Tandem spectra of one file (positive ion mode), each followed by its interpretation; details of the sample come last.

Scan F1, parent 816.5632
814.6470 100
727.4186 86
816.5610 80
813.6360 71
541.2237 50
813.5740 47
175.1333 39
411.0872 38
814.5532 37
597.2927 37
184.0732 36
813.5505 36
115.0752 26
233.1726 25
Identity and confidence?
Low-mass fragments fit 115.0752 C6H11O2+. Elutes at 10.2 min.

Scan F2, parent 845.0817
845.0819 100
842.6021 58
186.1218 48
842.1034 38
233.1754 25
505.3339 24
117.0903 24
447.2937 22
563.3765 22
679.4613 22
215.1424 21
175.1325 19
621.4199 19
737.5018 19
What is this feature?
Not annotated. Elutes at 10.3 min.

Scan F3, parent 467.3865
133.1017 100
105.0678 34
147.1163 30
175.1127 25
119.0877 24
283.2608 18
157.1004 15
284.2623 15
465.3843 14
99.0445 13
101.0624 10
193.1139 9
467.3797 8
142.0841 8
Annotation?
Best ion formula, uncertain: C30H52NaO2+. This scan alone may not settle the call. Elutes at 10.2 min.
Peak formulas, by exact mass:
467.3797 = C30H52NaO2+ precursor
283.2608 = C18H35O2+ (C12H17Na lost)
157.1004 = C12H13+
147.1163 = C11H15+
133.1017 = C10H13+
99.0445 = C5H7O2+

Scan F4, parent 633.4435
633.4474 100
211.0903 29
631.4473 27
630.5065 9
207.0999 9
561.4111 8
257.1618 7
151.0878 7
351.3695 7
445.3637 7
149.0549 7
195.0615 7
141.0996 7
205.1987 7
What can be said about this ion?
Best ion formula, uncertain: C39H62NaO5+. This ion alone may not settle the call. Elutes at 10.3 min.

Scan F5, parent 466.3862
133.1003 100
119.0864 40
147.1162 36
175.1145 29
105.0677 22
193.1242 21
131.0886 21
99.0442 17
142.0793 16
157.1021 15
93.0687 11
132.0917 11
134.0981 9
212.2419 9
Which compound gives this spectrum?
Ion formula C28H52NO4+; adduct and structure open. This scan alone may not settle the call. Elutes at 10.2 min.

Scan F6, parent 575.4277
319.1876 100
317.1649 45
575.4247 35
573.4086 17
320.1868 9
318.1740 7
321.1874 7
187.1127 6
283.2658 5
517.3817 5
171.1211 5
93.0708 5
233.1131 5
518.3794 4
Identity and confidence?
Best ion formula, uncertain: C35H59O6+. This scan alone may not settle the call. Elutes at 10.4 min.

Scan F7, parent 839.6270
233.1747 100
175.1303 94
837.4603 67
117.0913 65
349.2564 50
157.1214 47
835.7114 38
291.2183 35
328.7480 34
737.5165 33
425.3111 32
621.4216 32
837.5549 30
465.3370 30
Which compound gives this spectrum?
Low-mass fragments fit 117.0913 C6H13O2+. Elutes at 10.3 min.

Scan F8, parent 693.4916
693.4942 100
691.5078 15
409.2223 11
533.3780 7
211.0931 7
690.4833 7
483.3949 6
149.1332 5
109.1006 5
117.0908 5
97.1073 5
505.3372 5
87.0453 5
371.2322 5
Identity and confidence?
Low-mass fragments fit 117.0908 C6H13O2+, 109.1006 C8H13+. Elutes at 10.2 min.

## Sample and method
Species: Homo sapiens
MS platform: maXis
Study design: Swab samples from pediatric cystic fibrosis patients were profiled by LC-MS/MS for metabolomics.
Method: maXis LC-MS/MS
Clinical group: pediatric cystic fibrosis
Project: Pediatric CF samples
